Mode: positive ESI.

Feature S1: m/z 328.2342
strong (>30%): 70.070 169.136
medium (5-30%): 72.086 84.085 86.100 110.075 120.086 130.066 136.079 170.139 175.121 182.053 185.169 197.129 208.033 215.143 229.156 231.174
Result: Ion formula probably C14H34NO7+. The call may need more than this one scan. Much of the strong signal is not assigned to this ion. Retention 186 s.

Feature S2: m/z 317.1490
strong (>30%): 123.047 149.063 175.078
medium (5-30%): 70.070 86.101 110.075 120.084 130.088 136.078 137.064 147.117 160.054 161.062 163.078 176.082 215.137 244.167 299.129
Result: Unknown. Retention 188 s.

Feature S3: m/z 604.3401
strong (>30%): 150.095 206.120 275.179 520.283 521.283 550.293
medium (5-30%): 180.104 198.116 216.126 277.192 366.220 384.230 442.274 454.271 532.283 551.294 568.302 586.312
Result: Formula candidates: C35H46N3O6+ (score 0.25, explains 91%). Retention 200 s.

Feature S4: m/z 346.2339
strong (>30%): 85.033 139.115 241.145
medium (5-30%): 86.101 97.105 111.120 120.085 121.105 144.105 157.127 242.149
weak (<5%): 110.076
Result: Ion formula probably C16H32N3O5+. A better scan would help confirm this. Retention 218 s.

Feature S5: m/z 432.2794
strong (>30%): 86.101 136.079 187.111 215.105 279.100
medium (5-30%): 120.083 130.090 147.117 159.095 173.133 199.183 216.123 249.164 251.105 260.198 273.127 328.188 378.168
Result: Fragments with one fitting formula: 120.083 C8H10N+. Retention 222 s.

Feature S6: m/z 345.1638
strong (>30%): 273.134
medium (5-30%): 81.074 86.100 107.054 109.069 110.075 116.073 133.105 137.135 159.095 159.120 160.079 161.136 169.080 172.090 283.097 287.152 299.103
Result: Formula candidates: C19H25N2O2S+ (score 0.15, explains 56%). Retention 231 s.

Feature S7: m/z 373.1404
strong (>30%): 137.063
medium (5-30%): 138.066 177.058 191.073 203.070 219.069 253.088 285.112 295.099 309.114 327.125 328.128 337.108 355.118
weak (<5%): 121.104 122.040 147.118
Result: Likely calcium adduct ion: CaC12H29O10+. Confidence 0.51. Retention 241 s.

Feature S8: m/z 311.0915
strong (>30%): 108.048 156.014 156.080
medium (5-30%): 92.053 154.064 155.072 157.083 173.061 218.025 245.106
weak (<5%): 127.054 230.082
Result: Formula candidates: C10H19N2O7S+ (score 0.10, explains 83%). Retention 247 s.

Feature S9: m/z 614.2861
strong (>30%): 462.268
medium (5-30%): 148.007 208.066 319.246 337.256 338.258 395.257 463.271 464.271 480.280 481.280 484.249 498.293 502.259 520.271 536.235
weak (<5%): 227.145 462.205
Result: Ion C26H49N2O10S2+, likely [M+NH4]+ of C26H45NO10S2; structure open. What was isolated is the M+1 isotope of that ion. Confidence 0.74. Retention 249 s.

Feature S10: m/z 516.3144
strong (>30%): 126.025 159.095 337.255 462.269
medium (5-30%): 120.085 133.105 147.120 159.120 161.136 175.090 208.066 213.166 306.162 319.245 338.258 355.267 463.273 480.278
Result: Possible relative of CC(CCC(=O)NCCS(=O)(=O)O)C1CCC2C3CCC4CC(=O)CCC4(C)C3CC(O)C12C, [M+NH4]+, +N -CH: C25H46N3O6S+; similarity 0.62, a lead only. Retention 253 s.

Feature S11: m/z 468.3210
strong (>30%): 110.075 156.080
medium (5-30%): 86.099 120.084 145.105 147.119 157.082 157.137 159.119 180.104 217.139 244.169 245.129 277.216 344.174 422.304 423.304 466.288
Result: Tentatively CCC=CCC=CCC=CCC=CCC=CCCCCCC(=O)NC(Cc1ncc[nH]1)C(=O)O or a related isomer (C28H41N3O3, [M+H]+). A better scan would help confirm this. Confidence 0.59. Retention 254 s.
Chance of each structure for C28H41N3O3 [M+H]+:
- CCC=CCC=CCC=CCC=CCC=CCCCCCC(=O)NC(Cc1ncc[nH]1)C(=O)O: 18%
- something else: 82%
Fragment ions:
- 156.080: C11H10N+
- 159.119: C12H15+
- 180.104: C10H14NO2+
- 245.129: C14H17N2O2+
- 423.304: C27H39N2O2+ loss of CH3NO

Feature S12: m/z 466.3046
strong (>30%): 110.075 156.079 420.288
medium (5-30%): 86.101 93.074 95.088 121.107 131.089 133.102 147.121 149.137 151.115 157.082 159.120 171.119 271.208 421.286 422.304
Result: Precursor loses CH3NO to 421.286. Fragments with one fitting formula: 171.119 C13H15+, 133.102 C10H13+. Retention 264 s.

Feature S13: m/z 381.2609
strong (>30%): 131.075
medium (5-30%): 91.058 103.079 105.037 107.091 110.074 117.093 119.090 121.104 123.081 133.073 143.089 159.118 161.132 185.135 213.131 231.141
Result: Fragments with one fitting formula: 159.118 C12H15+, 117.093 C6H13O2+. Retention 267 s.

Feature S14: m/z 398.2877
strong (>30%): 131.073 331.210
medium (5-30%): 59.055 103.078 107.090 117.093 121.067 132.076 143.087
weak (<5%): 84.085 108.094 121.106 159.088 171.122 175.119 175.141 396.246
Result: Fragments with one fitting formula: 143.087 C11H11+, 117.093 C6H13O2+. Retention 268 s.

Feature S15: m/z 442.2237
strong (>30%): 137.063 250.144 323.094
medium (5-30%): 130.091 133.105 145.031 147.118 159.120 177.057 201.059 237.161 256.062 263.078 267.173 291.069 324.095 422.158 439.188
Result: Fragments with one fitting formula: 147.118 C11H15+. Retention 270 s.

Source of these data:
Species: Mus musculus
Instrument: impact
Health: Chagas disease (infected)
Extract: 50% methanol
Material: feces
Time: day 0 post-infection
Method: LC-MS C18 positive ESI, maXis Impact
Latitude and longitude as deposited: 32.84 N, 117.26 W
Treatment: Trypanosoma cruzi infection (CL+Luc)
Infection phase: pre
